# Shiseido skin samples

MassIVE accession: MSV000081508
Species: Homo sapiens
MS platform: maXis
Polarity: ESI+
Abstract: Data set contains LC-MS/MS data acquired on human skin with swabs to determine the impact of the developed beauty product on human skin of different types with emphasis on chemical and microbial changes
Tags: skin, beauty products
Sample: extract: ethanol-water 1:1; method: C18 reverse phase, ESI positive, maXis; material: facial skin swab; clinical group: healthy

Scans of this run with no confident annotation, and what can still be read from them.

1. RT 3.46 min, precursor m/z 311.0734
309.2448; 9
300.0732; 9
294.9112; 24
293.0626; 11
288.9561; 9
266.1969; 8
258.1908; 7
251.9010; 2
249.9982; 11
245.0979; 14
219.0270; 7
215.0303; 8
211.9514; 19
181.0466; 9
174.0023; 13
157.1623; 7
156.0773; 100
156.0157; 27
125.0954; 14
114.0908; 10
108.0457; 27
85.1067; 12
Neutral losses: H2O to 293.0626. Ranked ion formulas (unconfirmed): C10H19N2O5S2+, score 0.16. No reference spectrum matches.

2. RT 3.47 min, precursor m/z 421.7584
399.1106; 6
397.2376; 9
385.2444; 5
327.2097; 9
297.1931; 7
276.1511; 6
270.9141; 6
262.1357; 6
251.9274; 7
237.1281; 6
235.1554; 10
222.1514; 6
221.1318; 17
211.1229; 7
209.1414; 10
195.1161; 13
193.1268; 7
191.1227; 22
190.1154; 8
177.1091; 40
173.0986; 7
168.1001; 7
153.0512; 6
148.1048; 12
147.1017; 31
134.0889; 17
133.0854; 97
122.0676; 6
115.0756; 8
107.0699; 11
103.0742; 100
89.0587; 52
By mass alone: 107.0699 C4H11O3+, 89.0587 C4H9O2+. No confident formula. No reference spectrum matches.

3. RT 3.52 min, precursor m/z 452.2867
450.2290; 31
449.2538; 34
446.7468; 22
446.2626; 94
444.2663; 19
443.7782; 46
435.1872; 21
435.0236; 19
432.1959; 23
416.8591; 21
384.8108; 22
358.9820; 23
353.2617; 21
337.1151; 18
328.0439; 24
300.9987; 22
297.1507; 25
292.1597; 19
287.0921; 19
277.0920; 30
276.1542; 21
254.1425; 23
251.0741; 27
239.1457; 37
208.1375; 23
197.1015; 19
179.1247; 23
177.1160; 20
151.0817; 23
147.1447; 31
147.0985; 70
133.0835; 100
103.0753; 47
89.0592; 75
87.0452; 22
By mass alone: 89.0592 C4H9O2+, 87.0452 C4H7O2+. No confident formula. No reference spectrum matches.

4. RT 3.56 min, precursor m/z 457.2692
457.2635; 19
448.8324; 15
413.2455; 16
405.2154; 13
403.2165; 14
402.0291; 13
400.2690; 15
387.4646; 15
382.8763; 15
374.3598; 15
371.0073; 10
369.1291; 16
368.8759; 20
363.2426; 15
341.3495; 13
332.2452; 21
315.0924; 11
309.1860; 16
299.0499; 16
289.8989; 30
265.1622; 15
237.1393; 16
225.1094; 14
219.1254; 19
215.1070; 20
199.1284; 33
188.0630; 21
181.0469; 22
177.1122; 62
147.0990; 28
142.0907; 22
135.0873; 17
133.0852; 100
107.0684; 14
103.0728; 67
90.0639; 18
Best ion formula, uncertain: C20H41O11+. This scan alone may not settle the call. Much of the strong signal is not assigned to this ion.

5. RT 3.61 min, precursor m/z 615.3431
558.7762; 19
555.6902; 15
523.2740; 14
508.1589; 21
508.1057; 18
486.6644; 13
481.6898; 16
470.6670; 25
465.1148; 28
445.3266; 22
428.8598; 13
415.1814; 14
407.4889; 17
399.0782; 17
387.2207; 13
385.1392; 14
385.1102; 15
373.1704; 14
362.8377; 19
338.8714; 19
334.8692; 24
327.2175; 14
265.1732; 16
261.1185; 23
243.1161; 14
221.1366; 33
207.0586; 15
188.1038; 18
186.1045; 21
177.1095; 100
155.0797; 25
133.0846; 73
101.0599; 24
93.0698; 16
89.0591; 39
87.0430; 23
By mass alone: 89.0591 C4H9O2+, 87.0430 C4H7O2+. No confident formula. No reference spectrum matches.

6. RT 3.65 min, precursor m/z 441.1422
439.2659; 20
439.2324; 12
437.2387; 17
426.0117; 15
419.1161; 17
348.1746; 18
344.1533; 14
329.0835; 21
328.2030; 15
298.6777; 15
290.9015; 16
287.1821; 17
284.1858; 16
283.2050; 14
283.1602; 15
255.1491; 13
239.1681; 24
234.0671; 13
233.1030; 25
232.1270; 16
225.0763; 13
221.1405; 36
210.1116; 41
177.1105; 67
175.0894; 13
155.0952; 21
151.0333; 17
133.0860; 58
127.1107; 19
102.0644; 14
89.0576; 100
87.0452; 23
By mass alone: 102.0644 C3H8N3O+, 87.0452 C4H7O2+. No confident formula. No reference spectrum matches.

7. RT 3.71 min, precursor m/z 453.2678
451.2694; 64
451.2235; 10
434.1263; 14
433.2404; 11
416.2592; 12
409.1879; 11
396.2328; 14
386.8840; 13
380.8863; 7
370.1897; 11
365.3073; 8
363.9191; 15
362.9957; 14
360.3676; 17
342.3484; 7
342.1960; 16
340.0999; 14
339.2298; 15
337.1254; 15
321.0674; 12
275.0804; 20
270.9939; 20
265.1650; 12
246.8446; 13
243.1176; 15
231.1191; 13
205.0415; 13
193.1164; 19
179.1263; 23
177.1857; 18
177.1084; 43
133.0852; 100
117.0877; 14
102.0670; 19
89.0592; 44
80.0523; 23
Best ion formula, uncertain: C21H41O10+. This scan alone may not settle the call. Much of the strong signal is not assigned to this ion.

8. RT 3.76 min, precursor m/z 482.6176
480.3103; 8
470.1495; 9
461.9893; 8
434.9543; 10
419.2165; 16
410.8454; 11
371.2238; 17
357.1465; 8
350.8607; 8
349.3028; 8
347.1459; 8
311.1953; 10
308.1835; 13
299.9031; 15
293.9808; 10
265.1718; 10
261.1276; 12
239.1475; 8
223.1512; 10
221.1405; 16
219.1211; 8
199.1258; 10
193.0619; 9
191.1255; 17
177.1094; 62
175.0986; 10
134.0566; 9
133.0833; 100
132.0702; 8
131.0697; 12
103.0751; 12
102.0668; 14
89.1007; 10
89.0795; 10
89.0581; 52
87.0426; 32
By mass alone: 89.0581 C4H9O2+, 87.0426 C4H7O2+. No confident formula. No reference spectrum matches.

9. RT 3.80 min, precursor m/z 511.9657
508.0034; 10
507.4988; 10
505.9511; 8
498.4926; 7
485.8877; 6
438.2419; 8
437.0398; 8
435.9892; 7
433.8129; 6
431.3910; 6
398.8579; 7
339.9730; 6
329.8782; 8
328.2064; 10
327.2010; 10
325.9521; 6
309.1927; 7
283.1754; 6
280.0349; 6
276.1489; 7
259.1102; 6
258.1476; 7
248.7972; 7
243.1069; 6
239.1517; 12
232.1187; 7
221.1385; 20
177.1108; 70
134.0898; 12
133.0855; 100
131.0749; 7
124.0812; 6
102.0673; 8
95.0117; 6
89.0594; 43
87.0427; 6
By mass alone: 89.0594 C4H9O2+, 87.0427 C4H7O2+. No confident formula. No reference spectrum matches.

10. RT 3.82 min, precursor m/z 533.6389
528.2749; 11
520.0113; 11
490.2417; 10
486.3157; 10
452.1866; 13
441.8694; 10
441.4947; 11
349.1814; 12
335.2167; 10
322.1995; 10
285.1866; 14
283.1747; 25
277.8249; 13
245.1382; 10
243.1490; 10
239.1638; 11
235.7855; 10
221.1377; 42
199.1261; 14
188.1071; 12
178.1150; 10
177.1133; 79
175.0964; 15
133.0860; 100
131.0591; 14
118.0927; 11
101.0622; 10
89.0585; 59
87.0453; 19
By mass alone: 89.0585 C4H9O2+, 87.0453 C4H7O2+. No confident formula. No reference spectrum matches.

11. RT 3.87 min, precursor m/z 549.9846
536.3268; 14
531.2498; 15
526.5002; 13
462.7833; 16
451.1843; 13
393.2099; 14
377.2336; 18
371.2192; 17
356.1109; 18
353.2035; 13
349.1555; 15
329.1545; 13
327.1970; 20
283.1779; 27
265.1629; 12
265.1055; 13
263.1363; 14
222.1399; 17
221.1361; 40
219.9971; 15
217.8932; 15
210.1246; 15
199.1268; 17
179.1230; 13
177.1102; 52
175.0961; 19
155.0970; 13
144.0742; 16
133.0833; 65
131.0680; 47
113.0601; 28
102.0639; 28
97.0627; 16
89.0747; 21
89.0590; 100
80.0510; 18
By mass alone: 89.0590 C4H9O2+, 80.0510 C5H6N+. No confident formula. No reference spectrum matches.

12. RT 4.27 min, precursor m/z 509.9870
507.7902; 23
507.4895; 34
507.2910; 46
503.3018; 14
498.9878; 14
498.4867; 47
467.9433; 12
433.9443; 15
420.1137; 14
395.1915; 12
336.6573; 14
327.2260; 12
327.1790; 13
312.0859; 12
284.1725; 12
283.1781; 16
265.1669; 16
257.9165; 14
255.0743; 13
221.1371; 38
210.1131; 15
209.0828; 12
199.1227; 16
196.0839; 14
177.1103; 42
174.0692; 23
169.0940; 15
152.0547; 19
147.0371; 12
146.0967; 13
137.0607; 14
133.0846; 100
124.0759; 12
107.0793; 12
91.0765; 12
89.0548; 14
Neutral losses: C3H6 to 467.9433. By mass alone: 91.0765 C4H11O2+. No confident formula. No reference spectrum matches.

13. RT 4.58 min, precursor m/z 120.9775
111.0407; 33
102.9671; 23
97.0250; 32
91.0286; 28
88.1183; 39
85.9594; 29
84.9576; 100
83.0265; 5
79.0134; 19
Reads as inorganic or metal-containing ion. This scan alone may not settle the call. Estimated probability 0.62.

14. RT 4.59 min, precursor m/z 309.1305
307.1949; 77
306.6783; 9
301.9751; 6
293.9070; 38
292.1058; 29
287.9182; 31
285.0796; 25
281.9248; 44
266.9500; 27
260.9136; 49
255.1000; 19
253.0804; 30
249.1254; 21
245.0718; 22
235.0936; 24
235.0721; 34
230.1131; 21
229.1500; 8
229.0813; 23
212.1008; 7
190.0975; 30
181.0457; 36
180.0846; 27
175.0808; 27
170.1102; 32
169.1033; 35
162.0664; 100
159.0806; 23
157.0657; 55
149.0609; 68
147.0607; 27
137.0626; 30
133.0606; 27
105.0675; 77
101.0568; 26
Neutral losses: NH3 to 292.1058, 3 H2O to 255.1000. No confident formula. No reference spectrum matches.

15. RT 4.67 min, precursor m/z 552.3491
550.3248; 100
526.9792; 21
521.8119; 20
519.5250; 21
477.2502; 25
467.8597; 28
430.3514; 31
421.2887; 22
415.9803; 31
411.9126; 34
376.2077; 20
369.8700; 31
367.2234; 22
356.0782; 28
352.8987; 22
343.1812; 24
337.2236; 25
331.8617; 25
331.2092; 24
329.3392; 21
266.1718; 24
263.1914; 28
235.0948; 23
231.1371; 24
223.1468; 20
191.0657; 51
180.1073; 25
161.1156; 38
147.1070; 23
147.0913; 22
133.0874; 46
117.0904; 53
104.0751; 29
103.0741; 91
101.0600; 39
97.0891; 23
No confident formula. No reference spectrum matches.

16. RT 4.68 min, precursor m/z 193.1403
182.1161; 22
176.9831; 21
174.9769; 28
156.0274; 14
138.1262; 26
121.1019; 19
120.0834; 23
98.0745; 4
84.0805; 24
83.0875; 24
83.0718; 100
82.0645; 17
By mass alone: 84.0805 C5H10N+. No confident formula. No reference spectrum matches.
